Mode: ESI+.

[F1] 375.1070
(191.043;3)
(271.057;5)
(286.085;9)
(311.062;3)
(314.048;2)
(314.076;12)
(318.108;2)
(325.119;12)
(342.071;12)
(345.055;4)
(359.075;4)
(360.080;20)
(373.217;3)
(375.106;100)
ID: Ion C19H19O8+, likely [M+H]+ of C19H18O8; structure open. Likely class: Flavonoids. (p = 0.87). RT = 264 s.
Annotated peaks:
- 375.106 C19H19O8+ (precursor)
- 359.075 C18H15O8+ loss of CH4
- 271.057 C15H11O5+
Ranked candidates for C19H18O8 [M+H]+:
- Hymenoxin, COc1ccc(-c2cc(=O)c3c(O)c(OC)c(O)c(OC)c3o2)cc1OC 0.06
- COc1cc(-c2cc(=O)c3c(O)c(OC)c(OC)cc3o2)cc(O)c1OC 0.04
- 8-Methoxycirsilineol, COc1cc(-c2cc(=O)c3c(O)c(OC)c(OC)c(OC)c3o2)ccc1O 0.03
- not listed 0.87

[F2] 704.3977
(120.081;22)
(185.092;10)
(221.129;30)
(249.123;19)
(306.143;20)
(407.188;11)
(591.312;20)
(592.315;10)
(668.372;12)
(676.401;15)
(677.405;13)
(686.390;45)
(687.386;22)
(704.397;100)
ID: Ion C34H54N7O9+, likely [M+H]+ of C34H53N7O9; structure open. Likely class: Carboxylic acids and derivatives. (p = 0.84). RT = 266 s.
Annotated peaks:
- 704.397 C34H54N7O9+ (precursor)
- 686.390 C34H52N7O8+ loss of H2O
- 676.401 C33H54N7O8+ loss of CO
- 668.372 C34H50N7O7+ loss of 2 H2O
- 249.123 C13H17N2O3+
- 221.129 C12H17N2O2+
- 185.092 C8H13N2O3+
- 120.081 C8H10N+

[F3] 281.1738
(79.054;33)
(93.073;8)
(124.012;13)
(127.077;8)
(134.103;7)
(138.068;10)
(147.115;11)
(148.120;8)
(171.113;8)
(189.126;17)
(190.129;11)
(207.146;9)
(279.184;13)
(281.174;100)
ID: Ion formula C16H25O4+; adduct and structure open. A better scan would help confirm this. RT = 267 s

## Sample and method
Sample origin: Citrus sinensis
Acquired on: maXis 4G
Material: leaf
Extract: ethanol (100%)
Project: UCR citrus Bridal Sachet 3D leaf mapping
